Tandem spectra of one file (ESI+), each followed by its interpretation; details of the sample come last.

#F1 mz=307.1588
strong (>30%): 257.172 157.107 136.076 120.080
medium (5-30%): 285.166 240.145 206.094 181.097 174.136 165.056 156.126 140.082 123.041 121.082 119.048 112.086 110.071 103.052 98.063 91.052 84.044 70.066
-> Small ions: 157.107 C6H13N4O+, 136.076 C8H10NO+, 120.080 C8H10N+, 110.071 C5H8N3+, 84.044 C4H6NO+. No formula scored well. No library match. RT 2.4 min.

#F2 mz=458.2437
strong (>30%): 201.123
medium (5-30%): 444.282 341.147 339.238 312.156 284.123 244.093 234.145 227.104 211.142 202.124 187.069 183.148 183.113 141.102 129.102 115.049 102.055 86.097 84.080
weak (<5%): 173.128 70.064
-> Small ions: 141.102 C7H13N2O+, 129.102 C6H13N2O+, 115.049 C4H7N2O2+, 86.097 C5H12N+, 84.080 C5H10N+. No formula scored well. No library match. RT 2.7 min.

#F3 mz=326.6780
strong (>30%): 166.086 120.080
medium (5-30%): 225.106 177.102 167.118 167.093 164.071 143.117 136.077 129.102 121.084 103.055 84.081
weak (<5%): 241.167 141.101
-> Small ions: 120.080 C8H10N+, 84.081 C5H10N+. No formula scored well. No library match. RT 3.1 min.

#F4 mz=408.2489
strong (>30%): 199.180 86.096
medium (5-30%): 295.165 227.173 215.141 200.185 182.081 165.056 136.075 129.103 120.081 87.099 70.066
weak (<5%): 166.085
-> Assigned ions: 295.165 C15H23N2O4+, 199.180 C11H23N2O+, 136.075 C8H10NO+, 86.096 C5H12N+. [M+H]+ of C21H33N3O5; a weak lead is Ile-Ile-Tyr, CCC(C)C(N)C(=O)NC(C(=O)NC(Cc1ccc(O)cc1)C(=O)O)C(C)CC or something close to it. Class: Polypeptides. RT 3.1 min.
Candidates for C21H33N3O5 [M+H]+, with the chance of each: 0.14 Ile-Ile-Tyr, CCC(C)C(N)C(=O)NC(C(=O)NC(Cc1ccc(O)cc1)C(=O)O)C(C)CC; 0.08 Ile-Leu-Tyr, CCC(C)C(N)C(=O)NC(CC(C)C)C(=O)NC(Cc1ccc(O)cc1)C(=O)O; 0.06 Leu-Leu-Tyr, CC(C)CC(N)C(=O)NC(CC(C)C)C(=O)NC(Cc1ccc(O)cc1)C(=O)O; 0.06 Leu-Ile-Tyr, CCC(C)C(NC(=O)C(N)CC(C)C)C(=O)NC(Cc1ccc(O)cc1)C(=O)O; 0.66 something else

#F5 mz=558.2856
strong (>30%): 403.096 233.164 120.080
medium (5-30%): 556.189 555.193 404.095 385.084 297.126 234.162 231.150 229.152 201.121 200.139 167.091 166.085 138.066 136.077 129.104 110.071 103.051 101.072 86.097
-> Best ion formula, uncertain: C23H40N7O9+. The call may need more than this one scan. RT 3.2 min.

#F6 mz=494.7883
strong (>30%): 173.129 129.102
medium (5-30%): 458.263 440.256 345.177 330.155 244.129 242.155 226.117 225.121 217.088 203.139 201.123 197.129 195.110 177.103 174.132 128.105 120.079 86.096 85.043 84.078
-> Small ions: 129.102 C6H13N2O+, 86.096 C5H12N+. No formula scored well. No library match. RT 3.3 min.

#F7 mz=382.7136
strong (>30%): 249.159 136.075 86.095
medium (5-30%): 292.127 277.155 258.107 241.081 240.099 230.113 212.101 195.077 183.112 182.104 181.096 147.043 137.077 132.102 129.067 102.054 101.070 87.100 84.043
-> Small ions: 136.075 C8H10NO+, 101.070 C4H9N2O+. No formula scored well. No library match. RT 3.3 min.

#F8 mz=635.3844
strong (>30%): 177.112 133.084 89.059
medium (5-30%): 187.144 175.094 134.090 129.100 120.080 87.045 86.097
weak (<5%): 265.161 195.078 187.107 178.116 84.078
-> The ion is C28H59O15+. A better scan would help confirm this. Much of the strong signal is not assigned to this ion. RT 3.5 min.

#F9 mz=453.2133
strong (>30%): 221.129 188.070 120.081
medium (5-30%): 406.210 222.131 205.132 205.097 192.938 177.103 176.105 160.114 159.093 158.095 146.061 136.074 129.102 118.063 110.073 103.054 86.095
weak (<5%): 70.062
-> Likely CC(O)C(N)C(=O)NC(Cc1ccccc1)C(=O)NC(Cc1c[nH]c2ccccc12)C(=O)O or a close isomer (C24H28N4O5, [M+H]+). Class: Polypeptides. RT 3.5 min.
Candidates for C24H28N4O5 [M+H]+, with the chance of each: 0.73 CC(O)C(N)C(=O)NC(Cc1ccccc1)C(=O)NC(Cc1c[nH]c2ccccc12)C(=O)O; 0.27 something else

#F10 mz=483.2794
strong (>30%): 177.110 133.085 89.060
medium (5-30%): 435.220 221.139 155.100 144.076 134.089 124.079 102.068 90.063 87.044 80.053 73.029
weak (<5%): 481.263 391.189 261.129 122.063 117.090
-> Small ions: 144.076 C5H10N3O2+, 133.085 C6H13O3+, 89.060 C4H9O2+, 87.044 C4H7O2+. No formula scored well. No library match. RT 3.9 min.

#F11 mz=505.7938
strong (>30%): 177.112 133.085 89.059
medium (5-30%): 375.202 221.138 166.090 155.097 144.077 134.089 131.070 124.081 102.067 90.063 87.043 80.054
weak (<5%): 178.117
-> Small ions: 133.085 C6H13O3+, 131.070 C6H11O3+, 89.059 C4H9O2+. No formula scored well. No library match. RT 3.9 min.

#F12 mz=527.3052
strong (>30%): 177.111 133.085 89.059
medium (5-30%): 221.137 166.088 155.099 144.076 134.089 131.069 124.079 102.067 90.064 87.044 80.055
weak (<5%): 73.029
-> Small ions: 144.076 C5H10N3O2+, 133.085 C6H13O3+, 131.069 C6H11O3+, 89.059 C4H9O2+, 87.044 C4H7O2+. No formula scored well. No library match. RT 4.0 min.

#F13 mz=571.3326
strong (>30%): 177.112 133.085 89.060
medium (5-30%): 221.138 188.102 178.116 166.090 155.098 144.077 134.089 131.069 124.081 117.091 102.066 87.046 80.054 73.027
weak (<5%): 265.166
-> Best ion formula, uncertain: C26H51O13+. The call may need more than this one scan. RT 4.1 min.

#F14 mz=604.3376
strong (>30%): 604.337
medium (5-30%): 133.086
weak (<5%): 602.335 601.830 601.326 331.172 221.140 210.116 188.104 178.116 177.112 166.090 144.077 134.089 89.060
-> Small ions: 133.086 C6H13O3+, 89.060 C4H9O2+. No formula scored well. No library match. RT 4.1 min.

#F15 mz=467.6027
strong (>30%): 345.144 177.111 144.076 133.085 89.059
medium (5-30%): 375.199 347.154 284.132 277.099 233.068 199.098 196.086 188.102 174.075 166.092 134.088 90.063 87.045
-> Small ions: 144.076 C5H10N3O2+, 89.059 C4H9O2+. No formula scored well. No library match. RT 4.2 min.

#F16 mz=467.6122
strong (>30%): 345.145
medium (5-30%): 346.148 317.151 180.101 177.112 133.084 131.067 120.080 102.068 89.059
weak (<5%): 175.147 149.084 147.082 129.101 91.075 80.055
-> Small ions: 120.080 C8H10N+, 89.059 C4H9O2+. No formula scored well. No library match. RT 4.3 min.

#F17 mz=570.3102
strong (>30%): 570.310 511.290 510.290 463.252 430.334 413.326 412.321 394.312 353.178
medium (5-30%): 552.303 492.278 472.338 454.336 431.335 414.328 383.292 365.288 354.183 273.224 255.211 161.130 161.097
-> Likely formula C29H47NO8S ([M+H]+, ion C29H48NO8S+). RT 4.3 min.

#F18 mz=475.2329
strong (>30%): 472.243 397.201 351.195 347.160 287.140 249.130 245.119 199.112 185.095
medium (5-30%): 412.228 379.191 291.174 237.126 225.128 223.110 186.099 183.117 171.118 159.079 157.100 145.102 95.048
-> The ion is C26H35O8+. RT 4.4 min.

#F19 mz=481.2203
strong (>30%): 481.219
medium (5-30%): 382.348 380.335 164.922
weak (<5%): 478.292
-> The ion is C26H34NaO7+. This ion alone may not settle the call. RT 4.5 min.

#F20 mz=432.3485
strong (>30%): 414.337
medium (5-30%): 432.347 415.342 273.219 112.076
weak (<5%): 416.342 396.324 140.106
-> Losses from the precursor: H2O to 414.337. The ion is C27H46NO3+. RT 4.6 min.

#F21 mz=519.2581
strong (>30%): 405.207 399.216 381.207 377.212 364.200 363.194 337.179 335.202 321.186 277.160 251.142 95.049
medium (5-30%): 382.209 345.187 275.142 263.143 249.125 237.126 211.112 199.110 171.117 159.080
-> Likely formula C28H38O9 ([M+H]+, ion C28H39O9+). RT 4.7 min.

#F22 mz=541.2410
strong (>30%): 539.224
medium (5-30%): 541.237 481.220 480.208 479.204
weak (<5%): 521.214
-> Likely formula C28H38O9 ([M+Na]+, ion C28H38NaO9+). RT 4.8 min.

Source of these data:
Organism: Homo sapiens
Mass spectrometer: maXis
Study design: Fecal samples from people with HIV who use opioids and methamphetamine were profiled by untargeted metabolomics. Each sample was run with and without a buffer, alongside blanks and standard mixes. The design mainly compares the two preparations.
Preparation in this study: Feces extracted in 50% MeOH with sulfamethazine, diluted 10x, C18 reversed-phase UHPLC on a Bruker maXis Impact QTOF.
Treatment: with buffer
Method: C18 RP-UHPLC, Bruker maXis Impact
Clinical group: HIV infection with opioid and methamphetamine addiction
Material: feces
Extract: 50% methanol
Data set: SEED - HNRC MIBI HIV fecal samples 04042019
